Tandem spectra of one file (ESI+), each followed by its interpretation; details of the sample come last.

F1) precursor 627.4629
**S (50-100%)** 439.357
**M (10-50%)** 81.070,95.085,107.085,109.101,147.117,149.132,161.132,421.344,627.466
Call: C39H63O6+; most likely C39H62O6 as [M+H]+. No structure assigned. A better scan would help confirm this. tR 521 s.
Ranked candidates for C39H62O6 [M+H]+: C=C(C)C1CCC2(C(=O)OCC)CCC3(C)C(CCC4C5(C)CCC(OC(=O)CC(C)(C)CC(=O)O)C(C)(C)C5CCC43C)C12, p=6% | C=C(C)C1CCC2(C(=O)OCCC)CCC3(C)C(CCC4C5(C)CCC(OC(=O)CC(C)(C)C(=O)O)C(C)(C)C5CCC43C)C12, p=5% | CC1(C)CCC2(C(=O)O)CCC3(C)C(=CCC4C5(C)CCC(OC(=O)CCCCCCCC(=O)O)C(C)(C)C5CCC43C)C2C1 (in silico), p=3% | something else, p=86%
Peak assignments: 81.070 = C6H9+ | 95.085 = C7H11+ | 107.085 = C8H11+ | 109.101 = C8H13+ | 147.117 = C11H15+ | 149.132 = C11H17+ | 161.132 = C12H17+ | 439.357 = C30H47O2+ | 627.466 = C39H63O6+ precursor

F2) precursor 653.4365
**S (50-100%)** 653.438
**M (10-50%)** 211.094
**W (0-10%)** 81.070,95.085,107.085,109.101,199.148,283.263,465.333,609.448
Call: C38H62NaO7+; most likely C38H62O7 as [M+Na]+. No structure assigned. This ion alone may not settle the call. tR 522 s.
Peak assignments: 81.070 = C6H9+ | 95.085 = C7H11+ | 107.085 = C8H11+ | 109.101 = C8H13+ | 199.148 = C15H19+ | 211.094 = C9H16NaO4+ | 283.263 = C18H35O2+ | 465.333 = C29H46NaO3+ | 609.448 = C37H62NaO5+ (CO2 lost) | 653.438 = C38H62NaO7+ precursor

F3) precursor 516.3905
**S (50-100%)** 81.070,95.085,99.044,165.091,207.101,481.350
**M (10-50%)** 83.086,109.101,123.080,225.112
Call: C28H54NO7+; most likely C28H50O7 as [M+NH4]+. No structure assigned. A better scan would help confirm this. tR 523 s.
Peak assignments: 81.070 = C6H9+ | 83.086 = C6H11+ | 95.085 = C7H11+ | 99.044 = C5H7O2+ | 109.101 = C8H13+ | 123.080 = C8H11O+ | 165.091 = C10H13O2+ | 207.101 = C12H15O3+ | 225.112 = C12H17O4+

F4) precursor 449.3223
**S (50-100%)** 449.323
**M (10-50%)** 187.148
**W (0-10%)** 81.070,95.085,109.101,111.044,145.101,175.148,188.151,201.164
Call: Tentative composition C25H46NaO5+. A better scan would help confirm this. tR 523 s.
Peak assignments: 81.070 = C6H9+ | 95.085 = C7H11+ | 109.101 = C8H13+ | 111.044 = C6H7O2+ | 145.101 = C11H13+ | 175.148 = C13H19+ | 187.148 = C14H19+ | 201.164 = C15H21+ | 449.323 = C25H46NaO5+ precursor

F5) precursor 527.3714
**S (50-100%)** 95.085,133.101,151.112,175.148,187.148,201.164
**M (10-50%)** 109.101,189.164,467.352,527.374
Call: Ion formula C33H51O5+; adduct and structure open. A better scan would help confirm this. tR 524 s.
Peak assignments: 95.085 = C7H11+ | 109.101 = C8H13+ | 133.101 = C10H13+ | 151.112 = C10H15O+ | 175.148 = C13H19+ | 187.148 = C14H19+ | 189.164 = C14H21+ | 201.164 = C15H21+ | 467.352 = C31H47O3+ (C2H4O2 lost) | 527.374 = C33H51O5+ precursor

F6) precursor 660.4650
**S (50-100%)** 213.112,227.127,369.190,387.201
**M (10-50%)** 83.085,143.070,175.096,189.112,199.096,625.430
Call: Tentative composition C35H66NO10+. tR 526 s.
Peak assignments: 83.085 = C6H11+ | 143.070 = C7H11O3+ | 175.096 = C8H15O4+ | 189.112 = C9H17O4+ | 199.096 = C10H15O4+ | 213.112 = C11H17O4+ | 227.127 = C12H19O4+ | 387.201 = C19H31O8+ | 625.430 = C35H61O9+ (H2O + NH3 lost)

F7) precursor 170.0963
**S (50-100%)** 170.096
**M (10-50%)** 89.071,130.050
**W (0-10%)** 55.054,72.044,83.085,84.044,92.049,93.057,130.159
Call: Ion formula C12H12N+; adduct and structure open. May be an in-source fragment. tR 526 s.

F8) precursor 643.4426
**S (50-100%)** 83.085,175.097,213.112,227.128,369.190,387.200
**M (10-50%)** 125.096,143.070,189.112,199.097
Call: Tentative composition C35H63O10+. tR 526 s.
Peak assignments: 83.085 = C6H11+ | 143.070 = C7H11O3+ | 175.097 = C8H15O4+ | 189.112 = C9H17O4+ | 199.097 = C10H15O4+ | 213.112 = C11H17O4+ | 227.128 = C12H19O4+ | 369.190 = C19H29O7+ | 387.200 = C19H31O8+

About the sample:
Source given for the study: built environment
Mass spectrometer: Q Exactive
This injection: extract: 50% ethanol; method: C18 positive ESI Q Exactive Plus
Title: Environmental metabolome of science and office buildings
